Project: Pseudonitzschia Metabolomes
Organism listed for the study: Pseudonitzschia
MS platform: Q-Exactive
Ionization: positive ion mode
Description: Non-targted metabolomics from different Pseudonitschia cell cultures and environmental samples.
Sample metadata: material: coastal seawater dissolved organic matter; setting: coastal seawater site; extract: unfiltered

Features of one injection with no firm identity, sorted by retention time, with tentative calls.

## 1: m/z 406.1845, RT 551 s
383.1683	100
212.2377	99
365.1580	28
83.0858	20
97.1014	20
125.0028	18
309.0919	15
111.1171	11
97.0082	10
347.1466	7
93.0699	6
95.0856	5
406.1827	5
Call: By mass alone: 111.1171 C8H15+, 97.1014 C7H13+, 95.0856 C7H11+, 93.0699 C7H9+, 83.0858 C6H11+.

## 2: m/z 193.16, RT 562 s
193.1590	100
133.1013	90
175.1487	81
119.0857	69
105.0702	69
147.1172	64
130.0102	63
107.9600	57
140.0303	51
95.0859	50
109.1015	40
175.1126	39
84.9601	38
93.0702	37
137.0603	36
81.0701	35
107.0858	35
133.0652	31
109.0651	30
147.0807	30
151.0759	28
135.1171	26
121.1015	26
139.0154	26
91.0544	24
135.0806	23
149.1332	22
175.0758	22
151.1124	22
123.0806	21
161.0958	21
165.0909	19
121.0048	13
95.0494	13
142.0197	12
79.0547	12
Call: By mass alone: 151.1124 C10H15O+, 149.1332 C11H17+, 147.1172 C11H15+, 135.1171 C10H15+, 135.0806 C9H11O+, 133.1013 C10H13+, 123.0806 C8H11O+, 121.1015 C9H13+, 119.0857 C9H11+, 109.1015 C8H13+, 109.0651 C7H9O+, 107.0858 C8H11+, 105.0702 C8H9+, 95.0859 C7H11+, 95.0494 C6H7O+, 93.0702 C7H9+, 91.0544 C7H7+, 81.0701 C6H9+, 79.0547 C6H7+. Possible markers: 91.0544 (benzyl or tropylium).

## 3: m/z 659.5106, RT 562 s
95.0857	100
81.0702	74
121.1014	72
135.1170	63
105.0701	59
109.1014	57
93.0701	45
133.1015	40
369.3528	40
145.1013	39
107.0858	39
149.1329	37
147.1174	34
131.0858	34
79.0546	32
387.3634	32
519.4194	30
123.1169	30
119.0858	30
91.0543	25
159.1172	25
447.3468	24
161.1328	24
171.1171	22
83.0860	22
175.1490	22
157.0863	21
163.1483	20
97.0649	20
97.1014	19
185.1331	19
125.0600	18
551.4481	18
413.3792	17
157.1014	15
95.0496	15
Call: By mass alone: 171.1171 C13H15+, 163.1483 C12H19+, 161.1328 C12H17+, 159.1172 C12H15+, 157.1014 C12H13+, 157.0863 C8H13O3+, 149.1329 C11H17+, 147.1174 C11H15+, 145.1013 C11H13+, 135.1170 C10H15+, 133.1015 C10H13+, 131.0858 C10H11+, 125.0600 C7H9O2+, 123.1169 C9H15+, 121.1014 C9H13+, 119.0858 C9H11+, 109.1014 C8H13+, 107.0858 C8H11+, 105.0701 C8H9+, 97.1014 C7H13+, 97.0649 C6H9O+, 95.0857 C7H11+, 95.0496 C6H7O+, 93.0701 C7H9+, 91.0543 C7H7+, 83.0860 C6H11+, 81.0702 C6H9+, 79.0546 C6H7+. Possible markers: 91.0543 (benzyl or tropylium).

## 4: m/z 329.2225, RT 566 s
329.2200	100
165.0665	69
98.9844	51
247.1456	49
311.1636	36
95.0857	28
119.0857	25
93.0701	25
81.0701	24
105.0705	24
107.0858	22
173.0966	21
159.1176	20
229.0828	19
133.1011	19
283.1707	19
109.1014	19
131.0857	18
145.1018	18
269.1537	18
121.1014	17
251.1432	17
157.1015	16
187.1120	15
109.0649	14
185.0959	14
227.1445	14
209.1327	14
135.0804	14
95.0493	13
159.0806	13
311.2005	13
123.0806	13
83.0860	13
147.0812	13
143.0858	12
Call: By mass alone: 159.1176 C12H15+, 157.1015 C12H13+, 145.1018 C11H13+, 143.0858 C11H11+, 133.1011 C10H13+, 131.0857 C10H11+, 123.0806 C8H11O+, 121.1014 C9H13+, 119.0857 C9H11+, 109.1014 C8H13+, 109.0649 C7H9O+, 107.0858 C8H11+, 105.0705 C8H9+, 95.0857 C7H11+, 95.0493 C6H7O+, 93.0701 C7H9+, 83.0860 C6H11+, 81.0701 C6H9+.

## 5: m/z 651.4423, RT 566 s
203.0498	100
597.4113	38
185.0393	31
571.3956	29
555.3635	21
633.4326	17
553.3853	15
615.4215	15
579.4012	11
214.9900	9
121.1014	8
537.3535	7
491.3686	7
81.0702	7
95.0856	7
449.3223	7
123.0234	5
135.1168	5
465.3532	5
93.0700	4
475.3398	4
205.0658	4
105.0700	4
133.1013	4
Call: By mass alone: 121.1014 C9H13+, 95.0856 C7H11+, 81.0702 C6H9+.

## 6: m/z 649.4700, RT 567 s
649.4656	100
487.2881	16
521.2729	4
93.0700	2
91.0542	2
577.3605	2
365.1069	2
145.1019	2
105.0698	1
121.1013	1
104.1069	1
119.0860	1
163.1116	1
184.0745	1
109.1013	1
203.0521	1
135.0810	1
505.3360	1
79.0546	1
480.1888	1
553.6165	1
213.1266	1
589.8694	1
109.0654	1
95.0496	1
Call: By mass alone: 145.1019 C11H13+, 135.0810 C9H11O+, 121.1013 C9H13+, 119.0860 C9H11+, 109.1013 C8H13+, 109.0654 C7H9O+, 105.0698 C8H9+, 104.1069 C5H14NO+, 95.0496 C6H7O+, 93.0700 C7H9+, 91.0542 C7H7+, 79.0546 C6H7+.

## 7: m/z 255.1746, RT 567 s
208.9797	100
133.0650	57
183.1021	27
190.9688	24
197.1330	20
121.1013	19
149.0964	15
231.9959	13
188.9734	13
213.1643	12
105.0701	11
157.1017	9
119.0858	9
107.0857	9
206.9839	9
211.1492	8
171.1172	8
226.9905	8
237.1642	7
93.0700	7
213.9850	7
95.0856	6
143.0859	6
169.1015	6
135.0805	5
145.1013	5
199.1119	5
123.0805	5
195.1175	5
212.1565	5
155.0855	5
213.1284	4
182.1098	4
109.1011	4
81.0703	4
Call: By mass alone: 171.1172 C13H15+, 169.1015 C13H13+, 157.1017 C12H13+, 149.0964 C10H13O+, 145.1013 C11H13+, 143.0859 C11H11+, 123.0805 C8H11O+, 121.1013 C9H13+, 119.0858 C9H11+, 107.0857 C8H11+, 105.0701 C8H9+, 95.0856 C7H11+, 93.0700 C7H9+.

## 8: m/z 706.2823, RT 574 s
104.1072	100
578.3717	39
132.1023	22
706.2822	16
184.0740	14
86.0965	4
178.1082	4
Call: By mass alone: 132.1023 C6H14NO2+, 104.1072 C5H14NO+. Possible markers: 104.1072 (choline).

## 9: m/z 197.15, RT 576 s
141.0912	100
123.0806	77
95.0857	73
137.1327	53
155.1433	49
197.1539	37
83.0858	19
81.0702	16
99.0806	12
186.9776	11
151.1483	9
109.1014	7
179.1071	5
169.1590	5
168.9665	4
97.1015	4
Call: No confident match or formula.

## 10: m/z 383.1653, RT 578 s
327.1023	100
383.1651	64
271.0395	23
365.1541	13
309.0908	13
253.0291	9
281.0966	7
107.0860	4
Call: Unknown.

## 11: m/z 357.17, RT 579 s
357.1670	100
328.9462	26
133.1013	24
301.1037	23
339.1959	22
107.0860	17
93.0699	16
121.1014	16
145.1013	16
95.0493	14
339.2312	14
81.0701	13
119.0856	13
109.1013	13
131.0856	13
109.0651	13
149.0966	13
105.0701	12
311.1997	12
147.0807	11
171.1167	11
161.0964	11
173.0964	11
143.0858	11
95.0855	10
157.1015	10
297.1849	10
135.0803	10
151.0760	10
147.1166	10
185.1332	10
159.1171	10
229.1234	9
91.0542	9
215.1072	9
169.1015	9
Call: By mass alone: 171.1167 C13H15+, 169.1015 C13H13+, 159.1171 C12H15+, 157.1015 C12H13+, 151.0760 C9H11O2+, 149.0966 C10H13O+, 147.1166 C11H15+, 145.1013 C11H13+, 143.0858 C11H11+, 133.1013 C10H13+, 131.0856 C10H11+, 121.1014 C9H13+, 119.0856 C9H11+, 109.1013 C8H13+, 109.0651 C7H9O+, 107.0860 C8H11+, 105.0701 C8H9+, 95.0855 C7H11+, 95.0493 C6H7O+, 93.0699 C7H9+, 91.0542 C7H7+, 81.0701 C6H9+. Possible markers: 91.0542 (benzyl or tropylium).

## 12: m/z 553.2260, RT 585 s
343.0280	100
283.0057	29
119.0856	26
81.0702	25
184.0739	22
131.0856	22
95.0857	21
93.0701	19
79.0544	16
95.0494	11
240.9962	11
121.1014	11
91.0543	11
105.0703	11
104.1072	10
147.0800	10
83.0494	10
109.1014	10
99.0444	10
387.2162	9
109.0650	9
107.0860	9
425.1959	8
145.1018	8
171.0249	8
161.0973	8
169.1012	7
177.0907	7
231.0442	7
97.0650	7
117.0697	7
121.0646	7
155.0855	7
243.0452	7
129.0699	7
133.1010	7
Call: By mass alone: 169.1012 C13H13+, 155.0855 C12H11+, 145.1018 C11H13+, 133.1010 C10H13+, 131.0856 C10H11+, 129.0699 C10H9+, 121.1014 C9H13+, 119.0856 C9H11+, 117.0697 C9H9+, 109.1014 C8H13+, 109.0650 C7H9O+, 107.0860 C8H11+, 105.0703 C8H9+, 104.1072 C5H14NO+, 99.0444 C5H7O2+, 97.0650 C6H9O+, 95.0857 C7H11+, 95.0494 C6H7O+, 93.0701 C7H9+, 91.0543 C7H7+, 83.0494 C5H7O+, 81.0702 C6H9+, 79.0544 C6H7+.

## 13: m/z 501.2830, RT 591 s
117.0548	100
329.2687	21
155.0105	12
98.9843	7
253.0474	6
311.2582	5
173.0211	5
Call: By mass alone: 117.0548 C5H9O3+.

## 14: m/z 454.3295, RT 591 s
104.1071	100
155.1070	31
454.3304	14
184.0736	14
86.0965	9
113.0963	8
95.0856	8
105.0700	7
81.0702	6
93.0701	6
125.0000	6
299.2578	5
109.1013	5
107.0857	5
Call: By mass alone: 155.1070 C9H15O2+, 113.0963 C7H13O+, 105.0700 C8H9+, 104.1071 C5H14NO+, 95.0856 C7H11+, 93.0701 C7H9+, 86.0965 C5H12N+, 81.0702 C6H9+. Possible markers: 104.1071 (choline).

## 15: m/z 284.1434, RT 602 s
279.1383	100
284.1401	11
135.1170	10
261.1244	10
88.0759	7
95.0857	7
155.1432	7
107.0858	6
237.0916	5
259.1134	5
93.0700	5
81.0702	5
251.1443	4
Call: By mass alone: 155.1432 C10H19O+, 135.1170 C10H15+, 107.0858 C8H11+, 95.0857 C7H11+, 88.0759 C4H10NO+.

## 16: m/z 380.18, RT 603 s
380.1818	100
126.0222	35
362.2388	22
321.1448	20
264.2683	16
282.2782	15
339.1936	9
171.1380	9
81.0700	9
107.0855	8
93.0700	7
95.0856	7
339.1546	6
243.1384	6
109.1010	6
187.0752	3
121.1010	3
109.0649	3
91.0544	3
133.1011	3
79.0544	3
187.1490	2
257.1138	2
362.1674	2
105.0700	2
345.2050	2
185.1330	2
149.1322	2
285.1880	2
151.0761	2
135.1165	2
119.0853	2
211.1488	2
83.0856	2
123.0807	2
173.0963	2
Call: By mass alone: 151.0761 C9H11O2+, 149.1322 C11H17+, 135.1165 C10H15+, 133.1011 C10H13+, 121.1010 C9H13+, 119.0853 C9H11+, 109.1010 C8H13+, 109.0649 C7H9O+, 107.0855 C8H11+, 105.0700 C8H9+, 95.0856 C7H11+, 93.0700 C7H9+, 91.0544 C7H7+, 81.0700 C6H9+, 79.0544 C6H7+.
